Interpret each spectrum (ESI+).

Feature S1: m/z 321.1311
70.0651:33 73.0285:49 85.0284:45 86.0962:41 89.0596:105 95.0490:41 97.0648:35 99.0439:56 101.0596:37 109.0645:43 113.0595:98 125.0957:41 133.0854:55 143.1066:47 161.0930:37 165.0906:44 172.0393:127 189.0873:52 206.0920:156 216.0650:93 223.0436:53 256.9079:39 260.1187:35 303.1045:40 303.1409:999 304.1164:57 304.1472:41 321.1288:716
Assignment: Best ion formula, uncertain: C15H22NaO6+. This scan alone may not settle the call. Elutes at 0.7 min.

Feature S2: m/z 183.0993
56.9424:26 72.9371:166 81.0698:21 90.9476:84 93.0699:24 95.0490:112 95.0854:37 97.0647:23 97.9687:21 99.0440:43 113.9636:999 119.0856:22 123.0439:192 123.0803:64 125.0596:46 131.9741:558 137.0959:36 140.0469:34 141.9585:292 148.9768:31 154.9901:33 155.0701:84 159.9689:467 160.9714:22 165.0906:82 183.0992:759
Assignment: Best ion formula, uncertain: C6H11N6O+. This scan alone may not settle the call. Much of the strong signal is not assigned to this ion. Elutes at 0.7 min.

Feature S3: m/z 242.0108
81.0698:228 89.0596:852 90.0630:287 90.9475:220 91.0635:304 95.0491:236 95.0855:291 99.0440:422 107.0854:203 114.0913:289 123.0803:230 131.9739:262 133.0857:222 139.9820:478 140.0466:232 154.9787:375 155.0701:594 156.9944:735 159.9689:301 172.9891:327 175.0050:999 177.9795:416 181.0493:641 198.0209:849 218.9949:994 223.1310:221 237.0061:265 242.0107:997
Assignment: Likely iron adduct ion: FeC8H12NO4+. Confidence 0.80. Elutes at 0.7 min.

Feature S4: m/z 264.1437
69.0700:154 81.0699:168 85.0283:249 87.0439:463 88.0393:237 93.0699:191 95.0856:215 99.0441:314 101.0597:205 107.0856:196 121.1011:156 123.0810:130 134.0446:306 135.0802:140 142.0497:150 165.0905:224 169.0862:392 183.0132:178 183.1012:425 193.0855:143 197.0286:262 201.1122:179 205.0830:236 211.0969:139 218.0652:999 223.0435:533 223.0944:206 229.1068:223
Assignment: Best ion formula, uncertain: C11H22NO6+. This scan alone may not settle the call. Confidence 0.90. Elutes at 0.7 min.
Fragment ions: 69.0700 = C5H9+ loss of C6H13NO6; 81.0699 = C6H9+ loss of C5H13NO6; 85.0283 = C4H5O2+ loss of C7H17NO4; 87.0439 = C4H7O2+ loss of C7H15NO4; 93.0699 = C7H9+ loss of C4H13NO6; 95.0856 = C7H11+ loss of C4H11NO6; 99.0441 = C5H7O2+ loss of C6H15NO4; 101.0597 = C5H9O2+ loss of C6H13NO4; 107.0856 = C8H11+ loss of C3H11NO6; 121.1011 = C9H13+ loss of C2H9NO6; 123.0810 = C8H11O+ loss of C3H11NO5; 135.0802 = C9H11O+ loss of C2H11NO5; 165.0905 = C10H13O2+ loss of CH9NO4; 169.0862 = C9H13O3+ loss of C2H9NO3; 183.1012 = C10H15O3+ loss of CH7NO3; 193.0855 = C11H13O3+ loss of H9NO3; 201.1122 = C10H17O4+ loss of CH5NO2; 211.0969 = C11H15O4+ loss of 2 H2O + NH3; 229.1068 = C11H17O5+ loss of H2O + NH3

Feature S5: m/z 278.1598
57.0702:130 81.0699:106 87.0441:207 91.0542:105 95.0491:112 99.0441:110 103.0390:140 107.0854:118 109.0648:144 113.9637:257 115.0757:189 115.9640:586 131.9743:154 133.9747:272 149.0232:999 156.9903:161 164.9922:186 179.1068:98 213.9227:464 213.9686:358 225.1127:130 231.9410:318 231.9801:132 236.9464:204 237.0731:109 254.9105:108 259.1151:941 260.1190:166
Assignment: Best ion formula, uncertain: C12H24NO6+. Elutes at 0.8 min.

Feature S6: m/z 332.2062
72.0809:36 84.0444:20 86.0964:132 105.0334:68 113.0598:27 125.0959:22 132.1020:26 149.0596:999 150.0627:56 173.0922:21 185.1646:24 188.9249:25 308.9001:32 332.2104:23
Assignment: Ion C16H30NO6+, likely [M+NH4]+ of C16H26O6; structure open. This scan alone may not settle the call. Confidence 0.72. Elutes at 0.7 min.
Fragment ions: 105.0334 = C7H5O+; 149.0596 = C9H9O2+ loss of C7H21NO4; 332.2104 = C16H30NO6+ precursor

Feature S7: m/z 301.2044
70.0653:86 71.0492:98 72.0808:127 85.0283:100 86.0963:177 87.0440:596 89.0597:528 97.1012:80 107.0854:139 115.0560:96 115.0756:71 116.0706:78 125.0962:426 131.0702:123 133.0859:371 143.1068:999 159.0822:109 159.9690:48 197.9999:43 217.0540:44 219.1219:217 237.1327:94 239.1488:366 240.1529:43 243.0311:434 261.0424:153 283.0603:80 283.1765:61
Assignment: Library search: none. Formula: undetermined. Small ions: 125.0962 C8H13O+, 107.0854 C8H11+, 97.1012 C7H13+, 89.0597 C4H9O2+, 87.0440 C4H7O2+, 86.0963 C5H12N+, 85.0283 C4H5O2+, 72.0808 C4H10N+, 71.0492 C4H7O+, 70.0653 C4H8N+. Commonly read as 89.0597 (polyethylene glycol unit), 86.0963 (leucine or isoleucine immonium), though other structures fit. Elutes at 0.8 min.

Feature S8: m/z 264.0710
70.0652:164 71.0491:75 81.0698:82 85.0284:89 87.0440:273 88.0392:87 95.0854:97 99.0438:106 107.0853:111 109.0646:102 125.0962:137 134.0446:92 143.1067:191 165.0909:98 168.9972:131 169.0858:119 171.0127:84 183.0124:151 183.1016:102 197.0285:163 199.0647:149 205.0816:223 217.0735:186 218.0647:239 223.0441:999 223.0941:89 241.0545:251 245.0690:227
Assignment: The ion is C9H14NO8+. This scan alone may not settle the call. Confidence 0.91. Elutes at 0.8 min.
Fragment ions: 70.0652 = C4H8N+ loss of C5H6O8; 71.0491 = C4H7O+ loss of C5H7NO7; 81.0698 = C6H9+ loss of C3H5NO8; 85.0284 = C4H5O2+ loss of C5H9NO6; 87.0440 = C4H7O2+ loss of C5H7NO6; 88.0392 = C3H6NO2+ loss of C6H8O6; 95.0854 = C7H11+ loss of C2H3NO8; 99.0438 = C5H7O2+ loss of C4H7NO6; 109.0646 = C7H9O+ loss of C2H5NO7; 134.0446 = C4H8NO4+ loss of C5H6O4; 168.9972 = C3H5O8+ loss of C6H9N; 171.0127 = C3H7O8+ loss of C6H7N; 197.0285 = C5H9O8+ loss of C4H5N; 223.0441 = C7H11O8+ loss of C2H3N

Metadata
Source given for the study: built environment
MS platform: Q Exactive
Study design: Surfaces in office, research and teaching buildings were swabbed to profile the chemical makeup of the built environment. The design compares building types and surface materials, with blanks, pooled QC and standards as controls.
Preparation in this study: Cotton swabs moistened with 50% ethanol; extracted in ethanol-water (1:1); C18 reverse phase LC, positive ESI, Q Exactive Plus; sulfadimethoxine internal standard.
Run details: surface location: floor_lab; material: concrete surface swab; method: C18 positive ESI Q Exactive Plus; extract: 50% ethanol; setting: research building
Project: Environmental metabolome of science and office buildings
